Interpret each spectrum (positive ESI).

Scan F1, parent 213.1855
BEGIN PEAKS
> [81.0696 19] "C6H9+ (C7H16O2 lost)"
> [91.0540 14] "C7H7+ (C6H18O2 lost)"
> [93.0695 31] "C7H9+ (C6H16O2 lost)"
> [95.0852 37] "C7H11+ (C6H14O2 lost)"
> [105.0690 20] "C8H9+ (C5H16O2 lost)"
> [107.0851 40] "C8H11+ (C5H14O2 lost)"
> [109.1006 16] "C8H13+ (C5H12O2 lost)"
> [121.1012 100]
> [135.1170 24] "C10H15+ (C3H10O2 lost)"
> [177.1632 33] "C13H21+ (2 H2O lost)"
END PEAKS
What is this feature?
C13H25O2+; most likely C13H24O2 as [M+H]+. No structure assigned. Confidence 0.95. Elutes at 4.8 min.

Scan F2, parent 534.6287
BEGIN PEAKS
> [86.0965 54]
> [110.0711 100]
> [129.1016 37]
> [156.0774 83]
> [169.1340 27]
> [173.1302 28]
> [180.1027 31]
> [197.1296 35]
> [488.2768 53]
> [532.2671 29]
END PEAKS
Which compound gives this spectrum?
Low-mass fragments fit 169.1340 C9H17N2O+, 110.0711 C5H8N3+, 86.0965 C5H12N+. Often a marker: 110.0711 (histidine immonium); isomers are possible. No confident formula. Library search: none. Elutes at 4.3 min.

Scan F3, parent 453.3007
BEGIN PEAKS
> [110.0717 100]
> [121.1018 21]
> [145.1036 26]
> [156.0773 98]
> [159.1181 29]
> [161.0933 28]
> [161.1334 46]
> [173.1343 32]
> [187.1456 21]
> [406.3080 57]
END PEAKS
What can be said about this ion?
Ion formula C29H41O4+; adduct and structure open. Another ion of the same compound would help confirm this. Elutes at 5.2 min.

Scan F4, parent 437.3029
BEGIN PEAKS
> [159.1181 27]
> [187.1479 18] "C14H19+"
> [204.1753 67] "C14H22N+"
> [205.1779 19]
> [267.2060 85] "C15H27N2O2+ (C9H14O3 lost)"
> [276.1964 100] "C17H26NO2+ (C7H15NO3 lost)"
> [321.2168 22] "C18H29N2O3+ (C6H12O2 lost)"
> [339.2284 66] "C18H31N2O4+ (C6H10O lost)"
> [435.3235 30]
> [437.3016 46] "C24H41N2O5+ precursor"
END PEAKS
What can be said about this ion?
Ion formula probably C24H41N2O5+. Confidence 0.64. Elutes at 5.8 min.

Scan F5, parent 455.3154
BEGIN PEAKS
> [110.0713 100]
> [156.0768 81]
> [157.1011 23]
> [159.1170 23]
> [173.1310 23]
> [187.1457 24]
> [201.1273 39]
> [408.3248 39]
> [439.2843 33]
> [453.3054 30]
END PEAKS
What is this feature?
Low-mass fragments fit 159.1170 C12H15+, 157.1011 C12H13+. No confident formula. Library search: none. Elutes at 5.2 min.

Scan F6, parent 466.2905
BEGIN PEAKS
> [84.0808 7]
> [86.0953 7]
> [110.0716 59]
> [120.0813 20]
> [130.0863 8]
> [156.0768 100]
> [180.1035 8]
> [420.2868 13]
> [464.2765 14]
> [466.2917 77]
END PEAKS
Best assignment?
Low-mass fragments fit 120.0813 C8H10N+, 84.0808 C5H10N+. Often a marker: 120.0813 (phenylalanine immonium); isomers are possible. No confident formula. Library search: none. Elutes at 4.5 min.

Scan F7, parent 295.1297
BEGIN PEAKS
> [84.0443 20] "C4H6NO+"
> [84.0803 24] "C5H10N+"
> [86.0969 22] "C5H12N+"
> [120.0812 100] "C8H10N+ (C6H9NO5 lost)"
> [129.1025 17] "C6H13N2O+ (C8H6O4 lost)"
> [136.0761 60] "C8H10NO+ (C6H9NO4 lost)"
> [149.1069 35] "C9H13N2+ (C5H6O5 lost)"
> [191.1182 67] "C11H15N2O+ (C3H4O4 lost)"
> [192.1206 15]
> [197.1289 29] "C10H17N2O2+ (C4H2O3 lost)"
END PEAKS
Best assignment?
C14H19N2O5+; most likely C14H18N2O5 as [M+H]+. No structure assigned. Class: Carboxylic acids and derivatives. Confidence 0.75. Elutes at 3.5 min.
Candidates for C14H18N2O5 [M+H]+, with the chance of each: Glutamylphenylalanine, NC(CCC(=O)NC(Cc1ccccc1)C(=O)O)C(=O)O 0.17 | Gaburedin A, O=C(O)CCCNC(=O)NC(Cc1ccccc1)C(=O)O 0.05 | not listed 0.78

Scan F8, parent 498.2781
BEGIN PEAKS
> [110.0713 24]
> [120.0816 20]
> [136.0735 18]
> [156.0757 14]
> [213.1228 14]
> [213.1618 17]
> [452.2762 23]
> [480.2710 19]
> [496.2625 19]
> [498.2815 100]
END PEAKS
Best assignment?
Low-mass fragments fit 120.0816 C8H10N+. Often a marker: 120.0816 (phenylalanine immonium); isomers are possible. No confident formula. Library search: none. Elutes at 4.1 min.

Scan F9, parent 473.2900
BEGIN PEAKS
> [105.0703 28] "C8H9+"
> [133.0999 27]
> [145.1008 27] "C11H13+"
> [147.1188 29]
> [161.1333 33] "C12H17+"
> [180.1028 100]
> [201.1278 91] "C14H17O+"
> [455.2800 77] "C28H39O5+ (H2O lost)"
> [456.2849 40] "C28H40O5+•"
> [473.2915 48] "C28H41O6+ precursor"
END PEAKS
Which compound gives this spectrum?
Ion formula probably C28H41O6+. This spectrum alone may not be enough to confirm it. Confidence 0.63. Elutes at 4.9 min.

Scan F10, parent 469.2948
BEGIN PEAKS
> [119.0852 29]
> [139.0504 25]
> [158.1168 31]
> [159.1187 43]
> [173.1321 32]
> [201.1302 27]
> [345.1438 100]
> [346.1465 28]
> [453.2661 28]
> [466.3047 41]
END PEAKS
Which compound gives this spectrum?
Ion formula probably C29H41O5+. Elutes at 5.0 min.

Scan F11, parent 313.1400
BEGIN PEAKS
> [86.0966 35] "C5H12N+"
> [114.0667 41]
> [164.1076 38] "C10H14NO+ (C4H7NO5 lost)"
> [208.0987 78]
> [236.0923 100] "C12H14NO4+ (C2H7NO2 lost)"
> [250.1065 38] "C13H16NO4+ (CH5NO2 lost)"
> [260.0920 40] "C14H14NO4+ (2 H2O + NH3 lost)"
> [278.1040 35] "C14H16NO5+ (H2O + NH3 lost)"
> [311.1612 55]
> [311.1983 75]
END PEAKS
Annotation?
Ion formula probably C14H21N2O6+. This spectrum alone may not be enough to confirm it. Confidence 0.59. Elutes at 3.7 min.

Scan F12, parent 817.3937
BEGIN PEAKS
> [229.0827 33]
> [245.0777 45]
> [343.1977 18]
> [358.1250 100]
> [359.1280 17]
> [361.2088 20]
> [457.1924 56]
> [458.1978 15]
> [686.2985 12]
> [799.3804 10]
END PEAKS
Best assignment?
No confident formula. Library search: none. Elutes at 4.1 min.

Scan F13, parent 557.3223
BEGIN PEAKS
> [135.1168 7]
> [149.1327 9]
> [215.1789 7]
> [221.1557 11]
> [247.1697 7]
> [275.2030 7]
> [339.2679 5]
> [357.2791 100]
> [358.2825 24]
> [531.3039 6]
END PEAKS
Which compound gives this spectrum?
Low-mass fragments fit 149.1327 C11H17+, 135.1168 C10H15+. No confident formula. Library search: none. Elutes at 7.1 min.

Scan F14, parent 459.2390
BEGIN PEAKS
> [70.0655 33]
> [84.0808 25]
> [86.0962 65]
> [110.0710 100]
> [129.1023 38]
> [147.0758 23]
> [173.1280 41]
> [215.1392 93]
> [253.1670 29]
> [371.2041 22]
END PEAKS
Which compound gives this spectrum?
Low-mass fragments fit 147.0758 C5H11N2O3+, 110.0710 C5H8N3+, 86.0962 C5H12N+, 84.0808 C5H10N+, 70.0655 C4H8N+. Often a marker: 110.0710 (histidine immonium), 86.0962 (leucine or isoleucine immonium), 84.0808 (lysine or pipecolate immonium); isomers are possible. No confident formula. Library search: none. Elutes at 3.7 min.

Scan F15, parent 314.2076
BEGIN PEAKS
> [84.0801 53] "C5H10N+"
> [86.0962 32] "C5H12N+"
> [101.0597 35] "C5H9O2+"
> [114.0661 54] "C4H8N3O+"
> [185.0842 71] "C12H11NO+•"
> [216.1017 79]
> [269.1857 64] "C14H25N2O3+ (CH3NO lost)"
> [284.1306 52]
> [285.1359 100]
> [314.2072 41] "C15H28N3O4+ precursor"
END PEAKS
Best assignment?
Ion formula probably C15H28N3O4+. A better scan would help confirm this. Confidence 0.63. Elutes at 3.4 min.

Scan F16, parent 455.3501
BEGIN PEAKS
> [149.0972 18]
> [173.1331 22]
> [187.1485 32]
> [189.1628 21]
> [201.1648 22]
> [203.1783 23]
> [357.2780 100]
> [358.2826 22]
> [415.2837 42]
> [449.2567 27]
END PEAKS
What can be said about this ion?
Low-mass fragments fit 173.1331 C13H17+. No confident formula. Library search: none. Elutes at 6.7 min.

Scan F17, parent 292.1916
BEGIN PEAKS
> [105.0682 9]
> [107.0497 9] "C7H7O+ (C10H19NO2 lost)"
> [110.0725 9]
> [118.0655 15] "C8H8N+ (C9H18O3 lost)"
> [120.0805 9] "C8H10N+ (C9H16O3 lost)"
> [146.0615 12]
> [162.0932 14]
> [178.1236 8] "C11H16NO+ (C6H10O2 lost)"
> [230.1554 28] "C15H20NO+ (C2H6O2 lost)"
> [292.1902 100] "C17H26NO3+ precursor"
END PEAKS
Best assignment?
C17H26NO3+; most likely C17H25NO3 as [M+H]+. No structure assigned. Confidence 0.78. Elutes at 4.3 min.

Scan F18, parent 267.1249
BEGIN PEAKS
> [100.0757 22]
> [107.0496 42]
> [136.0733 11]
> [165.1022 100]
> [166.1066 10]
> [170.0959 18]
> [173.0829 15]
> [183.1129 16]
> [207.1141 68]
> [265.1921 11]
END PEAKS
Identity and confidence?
Low-mass fragments fit 170.0959 C12H12N+, 107.0496 C7H7O+. No confident formula. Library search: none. Elutes at 4.0 min.

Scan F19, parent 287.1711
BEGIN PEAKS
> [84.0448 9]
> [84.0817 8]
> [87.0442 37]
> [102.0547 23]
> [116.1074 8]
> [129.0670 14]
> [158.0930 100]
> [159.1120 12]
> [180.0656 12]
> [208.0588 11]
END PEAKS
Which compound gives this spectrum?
Candidate ion formulas, none certain: C12H23N4O4+ (score 0.84, explains 74%). Top candidate: [M+H]+ of C12H22N4O4. If C12H23N4O4+: peaks explained: 180.0656 C9H10NO3+, 159.1120 C7H15N2O2+, 158.0930 C6H12N3O2+, 116.1074 C6H14NO+, 102.0547 C4H8NO2+, 87.0442 C4H7O2+, 84.0817 C5H10N+, 84.0448 C4H6NO+. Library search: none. Elutes at 3.2 min.

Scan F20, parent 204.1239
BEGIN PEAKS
> [84.0800 12] "C5H10N+ (C4H8O4 lost)"
> [85.0281 100] "C4H5O2+ acylcarnitine marker"
> [98.0567 7]
> [100.0766 8] "C5H10NO+ (C4H8O3 lost)"
> [114.0655 8]
> [116.0701 7] "C5H10NO2+ (C4H8O2 lost)"
> [142.0861 10] "C7H12NO2+ (C2H6O2 lost)"
> [144.0663 8] "C6H10NO3+ (C3H8O lost)"
> [144.1032 15]
> [204.1243 9] "C9H18NO4+ precursor"
END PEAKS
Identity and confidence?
Acetylcarnitine, CC(=O)OC(CC(=O)O)C[N+](C)(C)C; C9H18NO4, [M]+. No standard was run. A better scan would help confirm this. Confidence 0.90. Elutes at 0.4 min.
Candidates for C9H18NO4 [M]+, with the chance of each: Acetylcarnitine, CC(=O)OC(CC(=O)O)C[N+](C)(C)C 0.90 | not listed 0.10

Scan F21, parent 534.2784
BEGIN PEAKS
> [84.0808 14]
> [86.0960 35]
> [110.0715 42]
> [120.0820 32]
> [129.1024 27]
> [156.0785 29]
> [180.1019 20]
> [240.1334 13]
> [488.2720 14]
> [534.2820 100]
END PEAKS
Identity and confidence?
Neutral losses: CH2O2 to 488.2720. Low-mass fragments fit 86.0960 C5H12N+, 84.0808 C5H10N+. Often a marker: 86.0960 (leucine or isoleucine immonium), 84.0808 (lysine or pipecolate immonium); isomers are possible. No confident formula. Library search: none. Elutes at 4.3 min.

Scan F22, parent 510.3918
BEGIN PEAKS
> [86.0961 15] "C5H12N+"
> [104.1071 100] "C5H14NO+"
> [124.9995 20] "C2H6O4P+"
> [142.0244 8]
> [143.0127 7]
> [184.0733 66] "C5H15NO4P+"
> [391.1827 7]
> [469.3260 7]
> [508.3791 28]
> [510.3938 61] "C26H57NO6P+ precursor"
END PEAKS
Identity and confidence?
Probably LPC O-18:0, C26H56NO6P, as [M+H]+. Confidence 0.75. Elutes at 7.8 min.

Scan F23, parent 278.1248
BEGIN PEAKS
> [84.0440 9] "C4H6NO+ (C8H10N4O2 lost)"
> [84.0804 6] "C5H10N+ (C7H6N4O3 lost)"
> [110.0724 7]
> [120.0818 15] "C8H10N+ (C4H6N4O3 lost)"
> [138.0556 6] "C7H8NO2+ (C5H8N4O lost)"
> [145.0744 31]
> [163.0620 100] "C7H7N4O+ (piece *Cc1c[nH]c2nc(N)[nH]c(=O)c12)"
> [176.0802 11]
> [196.1315 7]
> [214.1435 17]
END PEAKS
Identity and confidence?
[M+H]+ of C12H15N5O3, probably Queuine, Nc1nc2[nH]cc(CNC3C=CC(O)C3O)c2c(=O)[nH]1. Class: Pyrrolopyrimidines. Confidence 0.78. Elutes at 1.0 min.
Candidates for C12H15N5O3 [M+H]+, with the chance of each: Queuine, Nc1nc2[nH]cc(CNC3C=CC(O)C3O)c2c(=O)[nH]1 0.78 | not listed 0.22

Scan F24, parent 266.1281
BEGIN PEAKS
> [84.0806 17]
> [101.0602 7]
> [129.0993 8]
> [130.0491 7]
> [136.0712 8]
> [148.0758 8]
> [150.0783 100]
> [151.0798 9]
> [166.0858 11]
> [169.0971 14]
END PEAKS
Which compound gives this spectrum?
Low-mass fragments fit 101.0602 C5H9O2+, 84.0806 C5H10N+. Often a marker: 84.0806 (lysine or pipecolate immonium); isomers are possible. Candidate ion formulas, none certain: C16H16N3O+ (score 0.12, explains 33%). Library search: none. Elutes at 3.0 min.

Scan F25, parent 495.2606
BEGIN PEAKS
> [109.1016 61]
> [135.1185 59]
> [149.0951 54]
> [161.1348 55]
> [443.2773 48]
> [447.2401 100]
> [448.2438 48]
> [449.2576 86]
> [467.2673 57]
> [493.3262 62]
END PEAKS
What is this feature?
Ion formula probably C26H39O9+. Elutes at 6.1 min.

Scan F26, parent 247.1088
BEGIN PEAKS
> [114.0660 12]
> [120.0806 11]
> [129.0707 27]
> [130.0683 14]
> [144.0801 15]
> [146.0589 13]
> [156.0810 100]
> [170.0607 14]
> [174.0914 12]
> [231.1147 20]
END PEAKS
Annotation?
Candidate ion formulas, none certain: C13H15N2O3+ (score 0.81, explains 52%). Top candidate: [M+H]+ of C13H14N2O3. If C13H15N2O3+: assigned ions: 174.0914 C11H12NO+, 170.0607 C11H8NO+, 156.0810 C11H10N+, 144.0801 C10H10N+, 129.0707 C10H9+, 120.0806 C8H10N+. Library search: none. Elutes at 3.4 min.

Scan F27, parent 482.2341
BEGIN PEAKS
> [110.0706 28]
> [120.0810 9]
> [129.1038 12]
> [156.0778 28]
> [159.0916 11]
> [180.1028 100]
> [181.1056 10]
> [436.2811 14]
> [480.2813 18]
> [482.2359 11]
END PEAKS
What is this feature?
Low-mass fragments fit 159.0916 C10H11N2+, 120.0810 C8H10N+, 110.0706 C5H8N3+. Often a marker: 110.0706 (histidine immonium); isomers are possible. No confident formula. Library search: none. Elutes at 4.4 min.

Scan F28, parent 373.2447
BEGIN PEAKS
> [84.0807 33] "C5H10N+"
> [86.0960 100] "C5H12N+"
> [129.1030 43] "C6H13N2O+"
> [130.0510 51]
> [136.0761 23] "C8H10NO+"
> [147.0767 45] "C5H11N2O3+"
> [162.0563 24]
> [173.1295 92] "C8H17N2O2+"
> [175.1098 24] "C10H13N3+•"
> [199.1797 29] "C11H23N2O+ (C6H10N2O4 lost)"
END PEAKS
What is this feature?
Ion formula probably C17H33N4O5+. Confidence 0.56. Elutes at 3.5 min.
Candidates for C17H32N4O5 [M+H]+, with the chance of each: Ile-Ile-Gln, CCC(C)C(N)C(=O)NC(C(=O)NC(CCC(N)=O)C(=O)O)C(C)CC 0.32 | Leu-Ile-Gln, CCC(C)C(NC(=O)C(N)CC(C)C)C(=O)NC(CCC(N)=O)C(=O)O 0.06 | Ile-Leu-Gln, CCC(C)C(N)C(=O)NC(CC(C)C)C(=O)NC(CCC(N)=O)C(=O)O 0.05 | Leu-Leu-Gln, CC(C)CC(N)C(=O)NC(CC(C)C)C(=O)NC(CCC(N)=O)C(=O)O 0.04 | not listed 0.53

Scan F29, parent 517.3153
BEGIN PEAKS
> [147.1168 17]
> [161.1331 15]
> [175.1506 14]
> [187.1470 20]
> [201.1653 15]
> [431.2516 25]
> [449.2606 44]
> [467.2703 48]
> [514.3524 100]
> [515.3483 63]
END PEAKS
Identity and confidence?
Low-mass fragments fit 161.1331 C12H17+, 147.1168 C11H15+. No confident formula. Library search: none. Elutes at 5.9 min.

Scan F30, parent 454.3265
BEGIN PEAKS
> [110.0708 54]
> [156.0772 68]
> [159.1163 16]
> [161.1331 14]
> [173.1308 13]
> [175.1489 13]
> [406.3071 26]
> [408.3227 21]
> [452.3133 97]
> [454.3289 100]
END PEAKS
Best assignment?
Neutral losses: CH2O2 to 408.3227. Candidate ion formulas, none certain: C24H44N3O5+ (score 0.71, explains 78%). Top candidate: [M+H]+ of C24H43N3O5. If C24H44N3O5+: fragments: 408.3227 C23H42N3O3+, 406.3071 C23H40N3O3+, 175.1489 C13H19+, 161.1331 C12H17+, 159.1163 C12H15+, 156.0772 C6H10N3O2+, 110.0708 C5H8N3+. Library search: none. Elutes at 5.2 min.

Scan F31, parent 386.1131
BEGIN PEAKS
> [88.0211 16] "C3H6NS+"
> [134.0275 100] "C4H8NO2S+ (piece *SCCC(N)C(=O)O)"
> [135.0257 10] "C8H7S+"
> [212.0986 4]
> [341.1770 4]
END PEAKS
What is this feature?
[M+H]+ of C14H19N5O6S, probably NC(CCSCC1OC(n2cnc3c(O)ncnc32)C(O)C1O)C(=O)O. Confidence 0.76. Elutes at 0.9 min.
Candidates for C14H19N5O6S [M+H]+, with the chance of each: NC(CCSCC1OC(n2cnc3c(O)ncnc32)C(O)C1O)C(=O)O 0.76 | not listed 0.24

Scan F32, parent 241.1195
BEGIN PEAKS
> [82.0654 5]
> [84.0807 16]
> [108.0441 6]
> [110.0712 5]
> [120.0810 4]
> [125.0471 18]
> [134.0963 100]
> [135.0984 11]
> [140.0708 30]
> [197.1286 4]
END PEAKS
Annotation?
Low-mass fragments fit 134.0963 C9H12N+, 84.0807 C5H10N+. Often a marker: 84.0807 (lysine or pipecolate immonium); isomers are possible. Candidate ion formulas, none certain: C11H17N2O4+ (score 0.13, explains 69%). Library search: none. Elutes at 3.4 min.

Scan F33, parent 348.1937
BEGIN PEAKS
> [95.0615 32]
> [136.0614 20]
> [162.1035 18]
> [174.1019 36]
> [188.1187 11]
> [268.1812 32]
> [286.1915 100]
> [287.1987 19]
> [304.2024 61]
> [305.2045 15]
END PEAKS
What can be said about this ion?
Neutral losses: CO2 to 304.2024. Candidate ion formulas, none certain: C18H26N3O4+ (score 0.20, explains 64%). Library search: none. Elutes at 4.3 min.

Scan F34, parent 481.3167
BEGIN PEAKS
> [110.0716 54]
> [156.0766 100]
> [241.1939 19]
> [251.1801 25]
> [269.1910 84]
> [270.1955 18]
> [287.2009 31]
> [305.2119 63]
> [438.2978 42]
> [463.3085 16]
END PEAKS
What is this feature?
Ion formula probably C27H45O7+. This spectrum alone may not be enough to confirm it. Elutes at 4.7 min.

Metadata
Organism: Rattus norvegicus
Mass spectrometer: impact
Sample: material: cecal content; method: C18 reversed-phase UHPLC, positive mode, Bruker maXis Impact
